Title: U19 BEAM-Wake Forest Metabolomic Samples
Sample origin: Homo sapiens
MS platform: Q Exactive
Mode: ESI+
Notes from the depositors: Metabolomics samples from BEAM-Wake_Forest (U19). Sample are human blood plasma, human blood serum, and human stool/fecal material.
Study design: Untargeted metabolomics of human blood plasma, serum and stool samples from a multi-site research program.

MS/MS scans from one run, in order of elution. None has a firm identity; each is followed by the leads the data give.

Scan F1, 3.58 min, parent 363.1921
81.034 12 C5H5O+
83.086 13 C6H11+
126.092 18 C7H12NO+
134.097 12 C9H12N+
166.086 9 C9H12NO2+
176.107 11 C11H14NO+
177.110 10
180.102 95 C10H14NO2+
220.097 18 C12H14NO3+
222.113 12 C12H16NO3+
236.128 32 C13H18NO3+
237.132 56
240.123 44 C12H18NO4+
243.149 15 C15H19N2O+
255.149 10 C16H19N2O+
301.155 15 C17H21N2O3+ (C2H6O2 lost)
303.170 42 C17H23N2O3+ (C2H4O2 lost)
305.186 10 C17H25N2O3+ (C2H2O2 lost)
315.170 16 C18H23N2O3+ (CH4O2 lost)
327.170 13 C19H23N2O3+ (2 H2O lost)
345.182 12 C19H25N2O4+ (H2O lost)
363.192 100 C19H27N2O5+ (precursor)
Annotation: Best ion formula, uncertain: C19H27N2O5+.

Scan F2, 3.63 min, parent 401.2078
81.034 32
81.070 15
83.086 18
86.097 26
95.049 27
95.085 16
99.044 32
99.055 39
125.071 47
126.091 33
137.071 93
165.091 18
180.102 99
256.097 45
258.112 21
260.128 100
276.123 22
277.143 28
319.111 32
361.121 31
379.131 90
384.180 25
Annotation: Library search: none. Ranked ion formulas (unconfirmed): C22H29N2O5+ 0.45. Fragments with one fitting formula: 137.071 C7H9N2O+, 126.091 C7H12NO+, 125.071 C6H9N2O+, 99.055 C4H7N2O+, 99.044 C5H7O2+, 95.085 C7H11+, 95.049 C6H7O+, 86.097 C5H12N+, 83.086 C6H11+, 81.070 C6H9+, 81.034 C5H5O+.

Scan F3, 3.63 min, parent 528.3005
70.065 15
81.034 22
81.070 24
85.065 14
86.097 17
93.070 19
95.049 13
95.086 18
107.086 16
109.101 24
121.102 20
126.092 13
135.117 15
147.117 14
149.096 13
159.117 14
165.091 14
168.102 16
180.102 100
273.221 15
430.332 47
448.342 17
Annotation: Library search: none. Ranked ion formulas (unconfirmed): C27H46NO7S+ 0.19. Fragments with one fitting formula: 165.091 C10H13O2+, 159.117 C12H15+, 149.096 C10H13O+, 147.117 C11H15+, 135.117 C10H15+, 126.092 C7H12NO+, 121.102 C9H13+, 109.101 C8H13+, 107.086 C8H11+, 95.086 C7H11+, 95.049 C6H7O+, 93.070 C7H9+, 86.097 C5H12N+, 85.065 C5H9O+, 81.070 C6H9+, 81.034 C5H5O+, 70.065 C4H8N+.

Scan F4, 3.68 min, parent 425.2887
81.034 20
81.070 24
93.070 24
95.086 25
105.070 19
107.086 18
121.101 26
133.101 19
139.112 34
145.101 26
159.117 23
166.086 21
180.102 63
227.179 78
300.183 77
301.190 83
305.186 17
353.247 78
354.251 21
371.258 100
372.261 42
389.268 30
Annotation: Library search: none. Formula: undetermined. Losses from the precursor: 2 H2O to 389.268, 3 H2O to 371.258. Fragments with one fitting formula: 159.117 C12H15+, 145.101 C11H13+, 139.112 C9H15O+, 133.101 C10H13+, 121.101 C9H13+, 107.086 C8H11+, 105.070 C8H9+, 95.086 C7H11+, 93.070 C7H9+, 81.070 C6H9+, 81.034 C5H5O+.

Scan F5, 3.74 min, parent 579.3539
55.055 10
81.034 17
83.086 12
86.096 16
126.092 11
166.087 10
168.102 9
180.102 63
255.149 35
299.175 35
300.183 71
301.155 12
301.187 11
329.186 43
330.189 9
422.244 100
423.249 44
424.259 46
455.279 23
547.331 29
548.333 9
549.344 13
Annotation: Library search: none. Formula: undetermined. Losses from the precursor: CH2O to 549.344. Fragments with one fitting formula: 166.087 C9H12NO2+, 126.092 C7H12NO+, 86.096 C5H12N+, 83.086 C6H11+, 81.034 C5H5O+, 55.055 C4H7+.

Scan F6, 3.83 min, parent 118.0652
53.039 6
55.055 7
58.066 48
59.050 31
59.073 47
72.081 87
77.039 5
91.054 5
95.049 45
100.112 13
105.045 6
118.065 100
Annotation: Composition C8H8N+; not identified further.

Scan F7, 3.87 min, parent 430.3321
84.081 11 C5H10N+
95.086 6 C7H11+
107.086 7 C8H11+
112.076 24 C6H10NO+
121.101 5 C9H13+
125.096 7 C8H13O+
140.107 34 C8H14NO+
147.117 6 C11H15+
161.132 22 C12H17+
168.102 8 C9H14NO2+
180.102 52 C10H14NO2+
181.105 5
255.211 19 C19H27+
271.206 12 C19H27O+
273.221 52 C19H29O+
274.225 10
305.186 8
306.134 7
412.321 99 C27H42NO2+ (H2O lost)
413.325 29
414.337 100
430.331 15 C27H44NO3+ (precursor)
Annotation: Composition C27H44NO3+; not identified further.

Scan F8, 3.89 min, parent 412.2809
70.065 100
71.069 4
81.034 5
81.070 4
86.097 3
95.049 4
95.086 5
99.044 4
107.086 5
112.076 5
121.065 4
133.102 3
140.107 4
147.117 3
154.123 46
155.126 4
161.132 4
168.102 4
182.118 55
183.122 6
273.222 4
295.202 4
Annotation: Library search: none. Ranked ion formulas (unconfirmed): C21H38N3O5+ 0.67. If right, neutral C21H37N3O5, [M+H]+. Under C21H38N3O5+: fragment formulas: 182.118 C10H16NO2+, 168.102 C9H14NO2+, 161.132 C12H17+, 154.123 C9H16NO+, 112.076 C6H10NO+, 107.086 C8H11+, 95.086 C7H11+, 81.070 C6H9+, 81.034 C5H5O+, 70.065 C4H8N+.

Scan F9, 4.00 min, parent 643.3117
81.034 3
83.049 4
91.888 6
123.045 3
126.091 7 C7H12NO+
151.076 3
166.086 9 C9H12NO2+
168.102 5 C9H14NO2+
180.102 100 C10H14NO2+
181.106 5
206.081 4
232.095 12 C11H15NNaO3+
245.165 4
277.132 4
279.147 7 C16H20N2NaO+
301.154 4
303.170 34 C17H23N2O3+
304.173 7
305.186 17 C17H25N2O3+
305.950 3
311.136 6 C13H19N4O5+
430.268 4
Annotation: Ion C34H44N4NaO7+, likely [M+Na]+ of C34H44N4O7; structure open. This ion alone may not settle the call.

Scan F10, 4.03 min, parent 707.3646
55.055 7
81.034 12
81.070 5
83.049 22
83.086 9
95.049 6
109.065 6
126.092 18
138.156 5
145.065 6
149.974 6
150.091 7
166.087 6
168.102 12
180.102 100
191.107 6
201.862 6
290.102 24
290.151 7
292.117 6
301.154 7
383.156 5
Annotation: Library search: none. Formula: undetermined. Fragments with one fitting formula: 168.102 C9H14NO2+, 166.087 C9H12NO2+, 150.091 C9H12NO+, 126.092 C7H12NO+, 109.065 C7H9O+, 95.049 C6H7O+, 83.086 C6H11+, 83.049 C5H7O+, 81.070 C6H9+, 81.034 C5H5O+, 55.055 C4H7+.

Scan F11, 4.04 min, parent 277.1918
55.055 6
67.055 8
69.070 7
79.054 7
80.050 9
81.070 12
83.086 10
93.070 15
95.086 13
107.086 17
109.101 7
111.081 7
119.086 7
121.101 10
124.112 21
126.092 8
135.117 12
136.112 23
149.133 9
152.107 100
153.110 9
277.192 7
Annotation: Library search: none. Ranked ion formulas (unconfirmed): C16H25N2O2+ 0.23. Fragments with one fitting formula: 152.107 C9H14NO+, 149.133 C11H17+, 136.112 C9H14N+, 135.117 C10H15+, 126.092 C7H12NO+, 124.112 C8H14N+, 121.101 C9H13+, 119.086 C9H11+, 111.081 C7H11O+, 109.101 C8H13+, 107.086 C8H11+, 95.086 C7H11+, 93.070 C7H9+, 83.086 C6H11+, 81.070 C6H9+, 80.050 C5H6N+, 79.054 C6H7+, 69.070 C5H9+, 67.055 C5H7+, 55.055 C4H7+.

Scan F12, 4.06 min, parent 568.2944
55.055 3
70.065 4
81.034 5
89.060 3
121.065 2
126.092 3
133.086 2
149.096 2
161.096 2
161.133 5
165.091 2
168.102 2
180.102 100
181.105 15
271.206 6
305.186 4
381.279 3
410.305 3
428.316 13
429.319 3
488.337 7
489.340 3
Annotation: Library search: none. Ranked ion formulas (unconfirmed): C29H46NO8S+ 0.82. Under C29H46NO8S+: fragments: 488.337 C29H46NO5+, 428.316 C27H42NO3+, 271.206 C19H27O+, 180.102 C10H14NO2+, 161.133 C12H17+, 81.034 C5H5O+.

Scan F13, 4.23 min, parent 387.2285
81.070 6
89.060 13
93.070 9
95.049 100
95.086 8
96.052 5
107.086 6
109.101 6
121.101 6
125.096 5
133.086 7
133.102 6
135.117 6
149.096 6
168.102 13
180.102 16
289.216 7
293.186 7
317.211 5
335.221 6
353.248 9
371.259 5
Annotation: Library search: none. Ranked ion formulas (unconfirmed): C22H31N2O4+ 0.30. Fragments with one fitting formula: 149.096 C10H13O+, 135.117 C10H15+, 133.102 C10H13+, 133.086 C6H13O3+, 121.101 C9H13+, 109.101 C8H13+, 107.086 C8H11+, 95.086 C7H11+, 95.049 C6H7O+, 93.070 C7H9+, 89.060 C4H9O2+, 81.070 C6H9+.

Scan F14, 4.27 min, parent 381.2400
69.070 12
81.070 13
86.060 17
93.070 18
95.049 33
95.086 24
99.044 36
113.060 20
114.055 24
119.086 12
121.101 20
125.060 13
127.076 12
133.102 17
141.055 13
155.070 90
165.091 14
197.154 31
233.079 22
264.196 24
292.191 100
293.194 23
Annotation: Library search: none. Formula: undetermined. Fragments with one fitting formula: 165.091 C10H13O2+, 155.070 C8H11O3+, 141.055 C7H9O3+, 133.102 C10H13+, 127.076 C7H11O2+, 125.060 C7H9O2+, 121.101 C9H13+, 119.086 C9H11+, 114.055 C5H8NO2+, 113.060 C6H9O2+, 99.044 C5H7O2+, 95.086 C7H11+, 95.049 C6H7O+, 93.070 C7H9+, 86.060 C4H8NO+, 81.070 C6H9+, 69.070 C5H9+.

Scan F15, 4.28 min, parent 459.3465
81.034 3
81.070 10 C6H9+
93.070 5 C7H9+
95.085 6 C7H11+
107.086 6 C8H11+
109.101 9 C8H13+
119.086 4
121.102 4 C9H13+
123.081 3
123.117 4
133.102 5 C10H13+
147.118 3
149.096 100 C10H13O+
150.100 11
159.117 4 C12H15+
165.091 11 C10H13O2+
175.112 10 C12H15O+
189.128 53 C13H17O+
190.131 7
201.128 3
203.143 8 C14H19O+
423.326 4
Annotation: Ion C29H47O4+, likely [M+H]+ of C29H46O4; structure open.

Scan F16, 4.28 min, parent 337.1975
55.055 7 C4H7+
67.055 8 C5H7+
71.049 6 C4H7O+
79.054 6 C6H7+
80.050 6
81.034 8 C5H5O+
81.070 15 C6H9+
93.070 11 C7H9+
95.086 17 C7H11+
105.070 8 C8H9+
107.086 8 C8H11+
109.101 13 C8H13+
119.086 8 C9H11+
121.101 8 C9H13+
133.101 8 C10H13+
159.065 8 C7H11O4+
159.117 6 C12H15+
163.076 16 C10H11O2+
163.112 7 C11H15O+
192.139 14
319.225 9
337.199 100 C17H30NaO5+ (precursor)
Annotation: Best ion formula, uncertain: C17H30NaO5+. This ion alone may not settle the call.

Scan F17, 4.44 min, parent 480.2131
81.070 18 C6H9+
93.070 10 C7H9+
95.086 20 C7H11+
109.101 12 C8H13+
123.117 10 C9H15+
135.081 10 C9H11O+
138.055 22 C7H8NO2+
149.096 100 C10H13O+
168.066 10 C8H10NO3+
175.112 25 C12H15O+
189.128 55 C13H17O+
203.144 11 C14H19O+
204.087 21 C8H14NO5+
271.144 11 C16H19N2O2+
273.124 19 C15H17N2O3+
299.139 99 C17H19N2O3+
300.142 11
409.347 13
452.218 37 C25H30N3O5+ (CO lost)
462.202 51 C26H28N3O5+ (H2O lost)
463.206 11
480.213 49 C26H30N3O6+ (precursor)
Annotation: Best ion formula, uncertain: C26H30N3O6+.
Chance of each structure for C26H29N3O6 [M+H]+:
  C=CC1=C(C)C(=Cc2[nH]c(Cc3[nH]c(C=O)c(C)c3CCC(=O)O)c(CCC(=O)O)c2C)NC1=O (0.05)
  C=CC1=C(C)C(=O)NC1=Cc1[nH]c(Cc2[nH]c(C=O)c(C)c2CCC(=O)O)c(CCC(=O)O)c1C (0.05)
  other (0.90)

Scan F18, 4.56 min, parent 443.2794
81.070 30 C6H9+
83.013 26 C4H3O2+
93.070 16 C7H9+
95.086 29 C7H11+
99.044 20 C5H7O2+
107.086 22 C8H11+
109.101 21 C8H13+
119.086 21 C9H11+
121.101 15 C9H13+
128.071 91
145.101 14 C11H13+
147.117 16 C11H15+
149.096 100 C10H13O+
150.100 17
151.076 18 C9H11O2+
165.091 23 C10H13O2+
189.128 27 C13H17O+
191.071 26 C11H11O3+
215.180 38 C16H23+
255.211 85 C19H27+
317.248 19 C21H33O2+
443.279 47 C27H39O5+ (precursor)
Annotation: Best ion formula, uncertain: C27H39O5+.

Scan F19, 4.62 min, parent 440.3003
69.070 22 C5H9+
81.070 34 C6H9+
93.070 24 C7H9+
95.086 33 C7H11+
99.044 21 C5H7O2+
107.086 22 C8H11+
121.101 23 C9H13+
133.102 24 C10H13+
149.096 49 C10H13O+
155.070 29 C8H11O3+
159.117 23 C12H15+
161.132 25 C12H17+
165.091 25 C10H13O2+
285.221 19
301.216 21
303.232 43 C20H31O2+
351.232 58 C24H31O2+ (H11NO4 lost)
369.243 52 C24H33O3+ (H9NO3 lost)
387.253 70 C24H35O4+ (2 H2O + NH3 lost)
388.255 22
405.264 100 C24H37O5+ (H2O + NH3 lost)
406.267 26
Annotation: Best ion formula, uncertain: C24H42NO6+.

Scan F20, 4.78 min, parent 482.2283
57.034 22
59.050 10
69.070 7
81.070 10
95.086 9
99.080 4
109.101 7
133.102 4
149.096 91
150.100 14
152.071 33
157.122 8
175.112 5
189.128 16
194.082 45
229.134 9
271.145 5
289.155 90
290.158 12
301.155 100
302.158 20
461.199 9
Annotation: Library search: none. Ranked ion formulas (unconfirmed): C26H32N3O6+ 0.54. If right, neutral C26H31N3O6, [M+H]+. Under C26H32N3O6+: assigned ions: 301.155 C17H21N2O3+, 289.155 C16H21N2O3+, 271.145 C16H19N2O2+, 229.134 C14H17N2O+, 194.082 C10H12NO3+, 189.128 C13H17O+, 175.112 C12H15O+, 157.122 C9H17O2+, 152.071 C8H10NO2+, 149.096 C10H13O+, 133.102 C10H13+, 109.101 C8H13+, 99.080 C6H11O+, 95.086 C7H11+, 81.070 C6H9+, 69.070 C5H9+, 59.050 C3H7O+, 57.034 C3H5O+.

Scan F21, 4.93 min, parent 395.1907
71.049 5 C4H7O+
75.044 4 C3H7O2+
81.070 4 C6H9+
85.028 5 C4H5O2+
91.889 6
93.070 5 C7H9+
95.049 19 C6H7O+
99.044 30 C5H7O2+
107.086 6 C8H11+
109.065 4 C7H9O+
111.044 5 C6H7O2+
113.060 6 C6H9O2+
119.086 4 C9H11+
121.101 6 C9H13+
125.060 12 C7H9O2+
127.076 9 C7H11O2+
133.102 4 C10H13+
141.055 6 C7H9O3+
155.070 100 C8H11O3+
156.074 7
159.117 5 C12H15+
173.081 10 C8H13O4+
Annotation: Ion C17H31O10+, likely [M+H]+ of C17H30O10; structure open.
Chance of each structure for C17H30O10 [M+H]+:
  COCC1OC(OC2C3COC(O3)C(OC)C2OC)C(OC)C(OC)C1O (in silico) (0.10)
  COCC1OC(OC2C3COC(O3)C(O)C2OC)C(OC)C(OC)C1OC (in silico) (0.03)
  COCC1OC(OC2C=C(OC)C(O)OC2CO)C(OC)C(OC)C1OC (0.03)
  COCC1OC(OC2C3COC(O3)C(OC)C2OC)C(O)C(OC)C1OC (in silico) (0.03)
  other (0.81)

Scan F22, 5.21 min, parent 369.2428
81.070 7 C6H9+
83.049 7 C5H7O+
89.060 4
93.070 5 C7H9+
95.086 10 C7H11+
97.065 5 C6H9O+
100.076 4
109.101 5 C8H13+
121.065 4 C8H9O+
123.081 3 C8H11O+
157.101 3 C12H13+
169.102 4 C13H13+
171.117 4 C13H15+
173.097 6 C12H13O+
173.132 3 C13H17+
185.133 3 C14H17+
195.118 5 C15H15+
211.148 3 C16H19+
254.899 4
275.201 4 C18H27O2+ (C6H6O lost)
313.119 4
369.242 100 C24H33O3+ (precursor)
Annotation: Best ion formula, uncertain: C24H33O3+.
Chance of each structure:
  Medroxyprogesterone acetate, CC(=O)OC1(C(C)=O)CCC2C3CC(C)C4=CC(=O)CCC4(C)C3CCC21C as [M+H-H2O]+ (0.19)
  C#CC12CCC3(OC(CC)O1)C1CCC4=CC(=O)CCC4(C)C1CCC23C as [M+H]+ (0.04)
  3-(8-cyclohexyloctyl)-4-hydroxynaphthalene-1,2-dione, O=C1C(=O)c2ccccc2C(O)=C1CCCCCCCCC1CCCCC1 as [M+H]+ (0.04)
  other (0.73)
